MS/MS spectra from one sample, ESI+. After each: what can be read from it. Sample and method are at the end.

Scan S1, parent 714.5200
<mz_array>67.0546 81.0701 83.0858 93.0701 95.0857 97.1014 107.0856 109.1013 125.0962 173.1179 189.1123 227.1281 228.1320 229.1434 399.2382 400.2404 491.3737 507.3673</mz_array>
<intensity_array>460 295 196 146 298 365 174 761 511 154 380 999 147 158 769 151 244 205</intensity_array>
<ann>"C5H7+" "C6H9+" "C6H11+" "C7H9+" "C7H11+" "C7H13+" "C8H11+" "C8H13+" "C8H13O+" "C9H17O3+" "C9H17O4+" "C12H19O4+" "" "C12H21O4+" "C21H35O7+" "" "C30H51O5+" "C30H51O6+"</ann>
Which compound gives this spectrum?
Best ion formula, uncertain: C39H72NO10+. RT 339 s.

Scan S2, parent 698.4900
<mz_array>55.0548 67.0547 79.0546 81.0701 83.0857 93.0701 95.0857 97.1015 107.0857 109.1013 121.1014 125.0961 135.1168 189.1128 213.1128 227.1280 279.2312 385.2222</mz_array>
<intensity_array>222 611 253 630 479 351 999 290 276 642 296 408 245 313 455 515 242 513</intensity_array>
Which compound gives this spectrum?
Fragments with one fitting formula: 135.1168 C10H15+, 121.1014 C9H13+, 109.1013 C8H13+, 107.0857 C8H11+, 97.1015 C7H13+, 95.0857 C7H11+, 93.0701 C7H9+, 83.0857 C6H11+, 81.0701 C6H9+, 79.0546 C6H7+, 67.0547 C5H7+, 55.0548 C4H7+. RT 339 s.

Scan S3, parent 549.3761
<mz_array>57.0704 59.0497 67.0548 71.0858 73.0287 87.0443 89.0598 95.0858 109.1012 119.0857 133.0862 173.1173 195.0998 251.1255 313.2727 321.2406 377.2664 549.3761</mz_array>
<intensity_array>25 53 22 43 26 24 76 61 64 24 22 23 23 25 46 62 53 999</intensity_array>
<ann>"C4H9+" "C3H7O+" "C5H7+" "C5H11+" "C3H5O2+" "C4H7O2+" "" "C7H11+" "C8H13+" "C9H11+" "" "C9H17O3+" "C9H16NaO3+" "C12H20NaO4+" "C19H37O3+" "C18H34NaO3+" "C21H38NaO4+" "C30H54NaO7+ (precursor)"</ann>
Best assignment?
Best ion formula, uncertain: C30H54NaO7+. RT 341 s.

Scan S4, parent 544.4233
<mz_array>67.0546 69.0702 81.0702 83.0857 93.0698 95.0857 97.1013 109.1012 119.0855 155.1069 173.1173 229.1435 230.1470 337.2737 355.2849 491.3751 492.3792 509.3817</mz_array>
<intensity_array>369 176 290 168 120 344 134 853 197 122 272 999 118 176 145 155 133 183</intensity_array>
<ann>"C5H7+" "C5H9+" "C6H9+" "C6H11+" "C7H9+" "C7H11+" "C7H13+" "C8H13+" "C9H11+" "C9H15O2+" "C9H17O3+" "C12H21O4+" "" "C21H37O3+" "C21H39O4+" "C30H51O5+" "C30H52O5+•" "C30H53O6+"</ann>
Best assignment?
Best ion formula, uncertain: C30H58NO7+. RT 342 s.

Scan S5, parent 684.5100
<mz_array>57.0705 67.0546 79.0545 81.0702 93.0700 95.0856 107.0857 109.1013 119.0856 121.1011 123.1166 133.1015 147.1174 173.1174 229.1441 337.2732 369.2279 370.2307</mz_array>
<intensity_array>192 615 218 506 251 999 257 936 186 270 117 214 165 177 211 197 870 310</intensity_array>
<ann>"C4H9+" "C5H7+" "C6H7+" "C6H9+" "C7H9+" "C7H11+" "C8H11+" "C8H13+" "C9H11+" "C9H13+" "C9H15+" "C10H13+" "C11H15+" "C9H17O3+" "C12H21O4+" "C21H37O3+" "C20H33O6+" ""</ann>
Which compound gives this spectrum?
Best ion formula, uncertain: C38H70NO9+. RT 344 s.

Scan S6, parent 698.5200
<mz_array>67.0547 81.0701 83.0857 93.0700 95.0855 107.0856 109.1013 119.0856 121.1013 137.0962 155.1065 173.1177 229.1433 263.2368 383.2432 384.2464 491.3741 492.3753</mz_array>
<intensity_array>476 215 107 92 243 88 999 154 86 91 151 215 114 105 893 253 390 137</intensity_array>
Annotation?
Ranked ion formulas (unconfirmed): C39H72NO9+, score 0.61. Top candidate: [M+H]+ of C39H71NO9. Under C39H72NO9+: peaks explained: 491.3741 C30H51O5+, 383.2432 C21H35O6+, 263.2368 C18H31O+, 229.1433 C12H21O4+, 173.1177 C9H17O3+, 155.1065 C9H15O2+, 137.0962 C9H13O+, 121.1013 C9H13+, 119.0856 C9H11+, 109.1013 C8H13+, 107.0856 C8H11+, 95.0855 C7H11+, 93.0700 C7H9+, 83.0857 C6H11+, 81.0701 C6H9+, 67.0547 C5H7+. RT 345 s.

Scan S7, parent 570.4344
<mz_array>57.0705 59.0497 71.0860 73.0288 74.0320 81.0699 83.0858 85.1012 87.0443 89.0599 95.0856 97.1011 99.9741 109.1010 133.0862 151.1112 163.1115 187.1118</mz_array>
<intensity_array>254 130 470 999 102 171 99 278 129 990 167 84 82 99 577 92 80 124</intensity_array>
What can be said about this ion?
Ranked ion formulas (unconfirmed): C32H60NO7+, score 0.29. Fragments with one fitting formula: 109.1010 C8H13+, 97.1011 C7H13+, 95.0856 C7H11+, 89.0599 C4H9O2+, 87.0443 C4H7O2+, 85.1012 C6H13+, 83.0858 C6H11+, 81.0699 C6H9+, 73.0288 C3H5O2+, 71.0860 C5H11+, 59.0497 C3H7O+, 57.0705 C4H9+. RT 346 s.

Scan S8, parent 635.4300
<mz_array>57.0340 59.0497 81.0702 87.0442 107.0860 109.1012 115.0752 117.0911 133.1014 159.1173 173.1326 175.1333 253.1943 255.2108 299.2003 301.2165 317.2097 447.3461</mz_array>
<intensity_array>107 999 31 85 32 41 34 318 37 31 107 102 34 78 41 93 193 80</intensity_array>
<ann>"C3H5O+" "C3H7O+" "" "C4H7O2+" "" "C8H13+" "" "C6H13O2+" "" "" "C13H17+" "C9H19O3+" "" "C19H27+" "C20H27O2+" "C20H29O2+" "C20H29O3+" "C28H47O4+"</ann>
Identity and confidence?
Best ion formula, uncertain: C40H59O6+. This scan alone may not settle the call. RT 346 s.

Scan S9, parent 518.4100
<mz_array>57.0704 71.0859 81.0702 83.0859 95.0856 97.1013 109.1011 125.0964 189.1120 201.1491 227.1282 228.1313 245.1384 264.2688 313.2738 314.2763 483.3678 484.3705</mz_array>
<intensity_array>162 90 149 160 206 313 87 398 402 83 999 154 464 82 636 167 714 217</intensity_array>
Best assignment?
Fragments with one fitting formula: 109.1011 C8H13+, 97.1013 C7H13+, 95.0856 C7H11+, 83.0859 C6H11+, 81.0702 C6H9+, 71.0859 C5H11+, 57.0704 C4H9+. RT 346 s.

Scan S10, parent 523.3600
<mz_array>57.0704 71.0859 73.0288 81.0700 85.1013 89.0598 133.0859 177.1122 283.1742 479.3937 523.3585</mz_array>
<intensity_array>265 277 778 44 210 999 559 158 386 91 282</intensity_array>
<ann>"C4H9+" "C5H11+" "C3H5O2+" "C6H9+" "C6H13+" "" "" "" "C12H27O7+" "" "C28H52NaO7+ (precursor)"</ann>
What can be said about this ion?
Best ion formula, uncertain: C28H52NaO7+. RT 346 s.

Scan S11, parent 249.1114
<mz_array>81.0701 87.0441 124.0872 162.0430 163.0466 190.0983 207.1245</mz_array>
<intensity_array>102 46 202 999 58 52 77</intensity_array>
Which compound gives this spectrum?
Best ion formula, uncertain: C14H17O4+. This spectrum alone may not be enough to confirm it. Some main peaks are unassigned, so the spectrum may be mixed. RT 409 s.

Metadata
Instrument: Q Exactive
Run type: medium control
Material: bedding
Dataset: ONR RatStudy
Tags: Sleep Deprivation
Accession: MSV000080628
